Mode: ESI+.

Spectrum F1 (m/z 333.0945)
333.0945|100 = C15H18NaO7+ (precursor)
233.0787|10 = C11H14NaO4+ loss of C4H4O3
105.0335|4 = C7H5O+
149.0959|2 = C10H13O+ loss of C5H5NaO6
205.1222|2 = C13H17O2+ loss of C2HNaO5
149.0602|2 = C9H9O2+ loss of C6H9NaO5
315.1954|2
133.1012|2 = C10H13+ loss of C5H5NaO7
95.0490|2 = C6H7O+
135.0805|2 = C9H11O+ loss of C6H7NaO6
-> Ion formula probably C15H18NaO7+. Retention time: 3.6 min.

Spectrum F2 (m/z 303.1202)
303.1204|100 = C15H20NaO5+ (precursor)
262.1134|17
259.1327|15
117.0699|7 = C9H9+ loss of C6H11NaO5
81.0701|7 = C6H9+
151.0391|5 = C8H7O3+ loss of C7H13NaO2
105.0333|5 = C7H5O+ loss of C8H15NaO4
285.1866|4
109.0646|4 = C7H9O+ loss of C8H11NaO4
149.0965|4 = C10H13O+ loss of C5H7NaO4
-> Ion formula probably C15H20NaO5+. Retention time: 3.6 min.
Candidates for C15H20O5 [M+Na]+, with the chance of each: Marasmal C, CC1(C)CCCC23C(=O)OC(O)C2C(C=O)=CCC13O: 10%; Mniopetal F, CC1(C)CCC(O)C23C(=O)OC(O)C2C(C=O)=CCC13: 9%; other: 81%

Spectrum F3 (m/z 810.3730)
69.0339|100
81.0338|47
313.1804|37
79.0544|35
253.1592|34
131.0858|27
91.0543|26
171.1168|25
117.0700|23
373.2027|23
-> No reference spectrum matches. Formula: undetermined. Fragments with one fitting formula: 171.1168 C13H15+, 131.0858 C10H11+, 117.0700 C9H9+, 91.0543 C7H7+, 81.0338 C5H5O+, 79.0544 C6H7+, 69.0339 C4H5O+. Retention time: 3.9 min.

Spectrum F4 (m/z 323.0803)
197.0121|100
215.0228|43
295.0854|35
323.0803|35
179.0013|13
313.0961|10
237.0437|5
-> Reads as metal adduct ion. Retention time: 3.7 min.

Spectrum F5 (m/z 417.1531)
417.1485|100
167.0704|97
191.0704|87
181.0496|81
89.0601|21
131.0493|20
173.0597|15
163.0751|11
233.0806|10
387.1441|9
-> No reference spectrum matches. Candidate ion formulas, none certain: C22H25O8+ 0.22. Fragments with one fitting formula: 167.0704 C9H11O3+, 89.0601 C4H9O2+. Retention time: 3.5 min.

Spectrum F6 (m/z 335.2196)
335.2199|100 = C18H32NaO4+ (precursor)
277.1775|48 = C15H26NaO3+ loss of C3H6O
125.0962|8 = C8H13O+
317.2104|6
317.1729|5
107.0857|4 = C8H11+
123.0806|4 = C8H11O+
109.0648|4 = C7H9O+
170.0477|4
99.0440|4 = C5H7O2+
-> Likely formula C18H32O4 ([M+Na]+, ion C18H32NaO4+). This scan alone may not settle the call. Retention time: 3.6 min.

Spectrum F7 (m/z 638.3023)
69.0339|100 = C4H5O+
201.1274|51 = C14H17O+
81.0338|21 = C5H5O+
91.0543|19 = C7H7+
183.1173|18 = C14H15+
261.1489|17 = C16H21O3+
129.0546|17 = C6H9O3+
79.0545|17 = C6H7+
83.0493|16 = C5H7O+
95.0491|13 = C6H7O+
-> Ion formula probably C28H48NO15+. Retention time: 3.6 min.

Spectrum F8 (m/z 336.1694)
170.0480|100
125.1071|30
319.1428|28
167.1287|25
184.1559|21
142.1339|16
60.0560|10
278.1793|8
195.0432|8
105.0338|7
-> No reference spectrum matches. Candidate ion formulas, none certain: C12H26N5O4S+ 0.40. Mass differences fit NH3 to 319.1428. Fragments with one fitting formula: 167.1287 C8H15N4+, 142.1339 C7H16N3+, 125.1071 C7H13N2+. Retention time: 3.6 min.

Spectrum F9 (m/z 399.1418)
399.1420|100 = C20H24NaO7+ (precursor)
261.1103|32 = C13H18NaO4+ loss of C7H6O3
95.0856|12 = C7H11+
109.1009|8 = C8H13+
191.0333|8 = C10H7O4+
149.0584|7 = C7H10NaO2+
71.0493|7 = C4H7O+
383.6925|6
69.0701|6 = C5H9+
99.0446|6 = C5H7O2+
-> Ion formula probably C20H24NaO7+. Retention time: 3.9 min.
Candidates for C20H24O7 [M+Na]+, with the chance of each: Tripdiolide, CC(C)C12OC1C1OC13C1(C)CC(O)C4=C(COC4=O)C1CC1OC13C2O: 18%; other: 82%

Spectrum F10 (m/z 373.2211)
83.0857|100 = C6H11+
97.1012|55 = C7H13+
125.0961|53 = C8H13O+
175.0966|47 = C8H15O4+ loss of C11H18O3
111.0804|42 = C7H11O+
55.0548|39 = C4H7+
373.2214|31 = C19H33O7+ (precursor)
189.1121|19 = C9H17O4+ loss of C10H16O3
129.0909|19 = C7H13O2+
69.0702|19 = C5H9+
-> Ion formula probably C19H33O7+. Retention time: 3.6 min.

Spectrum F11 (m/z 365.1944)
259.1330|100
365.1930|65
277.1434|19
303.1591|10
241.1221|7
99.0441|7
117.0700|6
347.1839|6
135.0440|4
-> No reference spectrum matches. Formula: undetermined. Fragments with one fitting formula: 117.0700 C9H9+, 99.0441 C5H7O2+. Retention time: 3.6 min.

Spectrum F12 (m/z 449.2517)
449.2497|100 = C23H38NaO7+ (precursor)
333.1690|32
391.2090|14 = C20H32NaO6+ loss of C3H6O
99.0439|10 = C5H7O2+
89.0598|8 = C4H9O2+
123.0800|8 = C8H11O+
149.0587|6
307.1482|6
133.1010|6 = C10H13+
123.0419|5 = C5H8NaO2+
-> Likely formula C23H38O7 ([M+Na]+, ion C23H38NaO7+). This scan alone may not settle the call. Retention time: 3.9 min.

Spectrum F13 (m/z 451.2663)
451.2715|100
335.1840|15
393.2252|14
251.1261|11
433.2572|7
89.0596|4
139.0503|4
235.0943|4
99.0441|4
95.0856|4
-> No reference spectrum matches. Candidate ion formulas, none certain: C23H40NaO7+ 0.59; C21H35N6O5+ 0.41. If right, neutral C23H40O7, [M+Na]+. Under C23H40NaO7+: fragment formulas: 433.2572 C23H38NaO6+, 393.2252 C20H34NaO6+, 335.1840 C17H28NaO5+, 251.1261 C12H20NaO4+, 235.0943 C11H16NaO4+, 99.0441 C5H7O2+, 95.0856 C7H11+, 89.0596 C4H9O2+. Retention time: 3.6 min.

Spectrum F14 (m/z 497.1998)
497.1985|100 = C22H34NaO11+ (precursor)
437.1781|83 = C20H30NaO9+ loss of C2H4O2
117.0699|76 = C9H9+
377.1574|59 = C18H26NaO7+ loss of C4H8O4
175.1118|41 = C12H15O+
95.0492|35 = C6H7O+
317.1361|27 = C16H22NaO5+ loss of C6H12O6
133.1011|25 = C10H13+
131.0855|23 = C10H11+
157.1013|19 = C12H13+
-> Likely formula C22H34O11 ([M+Na]+, ion C22H34NaO11+). Retention time: 3.9 min.

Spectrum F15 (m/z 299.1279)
193.0642|100 = C14H9O+ loss of C4H10O3
299.1277|73 = C18H19O4+ (precursor)
167.0855|50 = C13H11+ loss of C5H8O4
165.0700|29 = C13H9+ loss of C5H10O4
211.0754|29 = C14H11O2+ loss of C4H8O2
183.0804|18 = C13H11O+ loss of C5H8O3
152.0623|9
166.0779|6
-> Likely formula C18H18O4 ([M+H]+, ion C18H19O4+). Retention time: 3.6 min.

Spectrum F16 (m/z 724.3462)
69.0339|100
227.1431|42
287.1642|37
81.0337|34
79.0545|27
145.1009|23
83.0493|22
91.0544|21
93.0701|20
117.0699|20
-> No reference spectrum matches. Candidate ion formulas, none certain: C36H55NO12P+ 0.11. Fragments with one fitting formula: 145.1009 C11H13+, 117.0699 C9H9+, 93.0701 C7H9+, 91.0544 C7H7+, 83.0493 C5H7O+, 81.0337 C5H5O+, 79.0545 C6H7+, 69.0339 C4H5O+. Retention time: 3.8 min.

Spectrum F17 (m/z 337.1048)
99.0441|100 = C5H7O2+
149.0598|65 = C9H9O2+ loss of C9H9NaO3
105.0335|27 = C7H5O+
-> Ion formula probably C18H18NaO5+. This scan alone may not settle the call. Retention time: 3.7 min.

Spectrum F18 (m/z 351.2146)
351.2141|100 = C18H32NaO5+ (precursor)
291.1201|16
293.1745|5
333.2061|5
209.1171|4 = C12H17O3+ loss of C6H15NaO2
149.0962|4 = C10H13O+
141.0912|3 = C8H13O2+
107.0855|3 = C8H11+
167.1065|3 = C10H15O2+ loss of C8H17NaO3
97.0648|3 = C6H9O+
-> Ion formula probably C18H32NaO5+. Another ion of the same compound would help confirm this. Retention time: 3.6 min.

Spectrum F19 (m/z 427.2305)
427.2301|100 = C20H36NaO8+ (precursor)
211.0941|22 = C9H16NaO4+
217.1436|10 = C11H21O4+
267.1206|7 = C12H20NaO5+ loss of C8H16O3
125.0962|6 = C8H13O+
239.1255|6 = C11H20NaO4+ loss of C9H16O4
97.1012|5 = C7H13+
183.0997|2 = C8H16NaO3+
189.1125|2 = C9H17O4+
83.0855|2 = C6H11+
-> Ion formula probably C20H36NaO8+. Retention time: 3.8 min.

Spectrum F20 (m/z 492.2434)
117.0699|100 = C9H9+
175.1118|82 = C12H15O+
95.0492|44 = C6H7O+
157.1013|29 = C12H13+
133.1012|23 = C10H13+
131.0856|22 = C10H11+
235.1331|19 = C14H19O3+
91.0543|11 = C7H7+
105.0699|11 = C8H9+
129.0699|10 = C10H9+
-> Likely formula C22H34O11 ([M+NH4]+, ion C22H38NO11+). Retention time: 3.9 min.

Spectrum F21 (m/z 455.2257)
455.2252|100 = C21H36NaO9+ (precursor)
211.0942|24 = C9H16NaO4+
267.1203|16 = C12H20NaO5+ loss of C9H16O4
189.1118|7 = C9H17O4+
125.0961|7 = C8H13O+
245.1385|6 = C12H21O5+
97.1013|4 = C7H13+
83.0856|2 = C6H11+
107.0855|2 = C8H11+
171.1016|1 = C9H15O3+
-> Ion formula probably C21H36NaO9+. Retention time: 3.9 min.

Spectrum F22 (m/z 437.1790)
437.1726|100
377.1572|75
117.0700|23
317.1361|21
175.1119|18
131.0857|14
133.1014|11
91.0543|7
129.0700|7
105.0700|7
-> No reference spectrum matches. Candidate ion formulas, none certain: C20H30NaO9+ 0.18. Mass differences fit C2H4O2 to 377.1572. Fragments with one fitting formula: 133.1014 C10H13+, 131.0857 C10H11+, 129.0700 C10H9+, 117.0700 C9H9+, 105.0700 C8H9+, 91.0543 C7H7+. Retention time: 3.9 min.

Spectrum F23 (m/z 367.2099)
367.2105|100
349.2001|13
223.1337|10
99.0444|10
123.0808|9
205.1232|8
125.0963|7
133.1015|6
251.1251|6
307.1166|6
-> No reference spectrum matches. Formula: undetermined. Mass differences fit H2O to 349.2001. Fragments with one fitting formula: 133.1015 C10H13+, 125.0963 C8H13O+, 123.0808 C8H11O+, 99.0444 C5H7O2+. Retention time: 3.9 min.

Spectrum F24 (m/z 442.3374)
59.0497|100 = C3H7O+
117.0910|43 = C6H13O2+
175.1330|14 = C9H19O3+
57.0340|5 = C3H5O+
233.1746|5 = C12H25O4+
-> Likely PPG (7), CC(O)COC(C)COC(C)COC(C)COC(C)COC(C)COC(C)CO (C21H44O8, [M+NH4]+). Retention time: 3.7 min.
Candidates for C21H44O8 [M+NH4]+, with the chance of each: PPG (7), CC(O)COC(C)COC(C)COC(C)COC(C)COC(C)COC(C)CO: 86%; CC(O)COCC(C)OCC(C)OCC(C)OCC(C)OCC(C)OCC(C)O: 3%; other: 11%

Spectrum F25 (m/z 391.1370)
391.1351|100 = C18H24NaO8+ (precursor)
149.0598|27 = C9H9O2+
149.0236|23 = C8H5O3+
163.0756|21 = C10H11O2+
105.0333|18 = C7H5O+
81.0701|8 = C6H9+
127.1121|7 = C8H15O+
109.0649|7 = C7H9O+
121.1010|6 = C9H13+
233.0800|6 = C13H13O4+ loss of C5H11NaO4
-> Ion formula probably C18H24NaO8+. This scan alone may not settle the call. Retention time: 3.9 min.

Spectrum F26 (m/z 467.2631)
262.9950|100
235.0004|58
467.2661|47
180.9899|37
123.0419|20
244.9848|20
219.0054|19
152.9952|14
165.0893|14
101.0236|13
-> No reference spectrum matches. Formula: undetermined. Fragments with one fitting formula: 101.0236 C4H5O3+. Retention time: 4.0 min.

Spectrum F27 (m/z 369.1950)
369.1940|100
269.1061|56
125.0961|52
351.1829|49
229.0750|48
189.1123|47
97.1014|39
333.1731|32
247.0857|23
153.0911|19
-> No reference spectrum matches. Formula: undetermined. Mass differences fit 2 H2O to 333.1731. Fragments with one fitting formula: 153.0911 C9H13O2+, 125.0961 C8H13O+, 97.1014 C7H13+. Retention time: 3.8 min.

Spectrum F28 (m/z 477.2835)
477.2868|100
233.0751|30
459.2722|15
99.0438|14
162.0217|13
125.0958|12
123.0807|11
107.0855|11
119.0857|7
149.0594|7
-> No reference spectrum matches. Formula: undetermined. Mass differences fit H2O to 459.2722. Fragments with one fitting formula: 125.0958 C8H13O+, 123.0807 C8H11O+, 119.0857 C9H11+, 107.0855 C8H11+, 99.0438 C5H7O2+. Retention time: 4.0 min.

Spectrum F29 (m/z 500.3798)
59.0497|100 = C3H7O+
117.0911|41 = C6H13O2+
175.1330|13 = C9H19O3+
57.0340|7 = C3H5O+
-> Likely PPG (8), CC(O)COC(C)COC(C)COC(C)COC(C)COC(C)COC(C)COC(C)CO (C24H50O9, [M+NH4]+). Likely class: Organooxygen compounds. Retention time: 4.0 min.
Candidates for C24H50O9 [M+NH4]+, with the chance of each: PPG (8), CC(O)COC(C)COC(C)COC(C)COC(C)COC(C)COC(C)COC(C)CO: 72%; CC(O)COC(C)COC(C)COC(C)COCC(C)OCC(C)OCC(C)OCC(C)O: 6%; other: 22%

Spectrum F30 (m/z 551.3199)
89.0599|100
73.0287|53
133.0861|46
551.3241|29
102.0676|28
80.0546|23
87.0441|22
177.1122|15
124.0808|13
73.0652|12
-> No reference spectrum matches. Formula: undetermined. Fragments with one fitting formula: 133.0861 C6H13O3+, 89.0599 C4H9O2+, 87.0441 C4H7O2+, 73.0652 C4H9O+, 73.0287 C3H5O2+. Retention time: 3.8 min.

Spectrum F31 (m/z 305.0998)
305.1003|100 = C14H18NaO6+ (precursor)
287.1653|6
135.0808|6 = C9H11O+ loss of C5H7NaO5
81.0701|3 = C6H9+
111.0807|3 = C7H11O+ loss of C7H7NaO5
71.0495|3 = C4H7O+
95.0493|3 = C6H7O+
149.0965|3 = C10H13O+ loss of C4H5NaO5
109.0648|3 = C7H9O+ loss of C7H9NaO5
99.0441|2 = C5H7O2+
-> Ion formula probably C14H18NaO6+. This scan alone may not settle the call. Retention time: 3.5 min.
Candidates for C14H18O6 [M+Na]+, with the chance of each: diethyl 2,5-dioxobicyclo[2.2.2]octane-1,4-dicarboxylate, CCOC(=O)C12CCC(C(=O)OCC)(CC1=O)C(=O)C2: 15%; other: 85%

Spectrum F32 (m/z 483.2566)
123.0416|100 = C5H8NaO2+
483.2539|56 = C23H40NaO9+ (precursor)
167.0681|15 = C7H12NaO3+
89.0597|13 = C4H9O2+
149.0593|11 = C9H9O2+
59.0497|11 = C3H7O+
267.1192|11
251.1250|9 = C12H20NaO4+
133.0869|9 = C6H13O3+
175.1123|9 = C12H15O+
-> Ion formula probably C23H40NaO9+. Another ion of the same compound would help confirm this. Retention time: 3.9 min.

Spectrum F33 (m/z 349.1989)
349.1993|100 = C18H30NaO5+ (precursor)
175.0731|14 = C9H12NaO2+ loss of C9H18O3
133.0626|9 = C7H10NaO+
190.0968|7
193.0496|7
331.1895|5
147.0782|5 = C8H12NaO+
233.1159|4 = C12H18NaO3+ loss of C6H12O2
291.1577|3 = C15H24NaO4+ loss of C3H6O
81.0700|3 = C6H9+
-> Likely formula C18H30O5 ([M+Na]+, ion C18H30NaO5+). Another ion of the same compound would help confirm this. Retention time: 3.7 min.

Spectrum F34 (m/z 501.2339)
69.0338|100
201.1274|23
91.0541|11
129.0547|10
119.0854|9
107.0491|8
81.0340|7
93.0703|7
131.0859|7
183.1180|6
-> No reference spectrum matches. Candidate ion formulas, none certain: C24H37O11+ 0.64; C25H33N4O7+ 0.11. Under C24H37O11+: fragment formulas: 201.1274 C14H17O+, 131.0859 C10H11+, 129.0547 C6H9O3+, 119.0854 C9H11+, 107.0491 C7H7O+, 93.0703 C7H9+, 91.0541 C7H7+, 81.0340 C5H5O+, 69.0338 C4H5O+. Retention time: 3.5 min.

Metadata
Sample origin: Homo sapiens
Acquired on: Q Exactive
Preparation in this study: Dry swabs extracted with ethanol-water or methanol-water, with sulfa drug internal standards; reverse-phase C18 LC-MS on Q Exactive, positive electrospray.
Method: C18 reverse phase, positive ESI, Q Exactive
Clinical group: Staphylococcus aureus device infection
Extract: ethanol-water (1:1)
Treatment: bacteriophage therapy with antibiotics
Time: day 26
Material: skin swab
Data set: Bacteriophage
Keywords: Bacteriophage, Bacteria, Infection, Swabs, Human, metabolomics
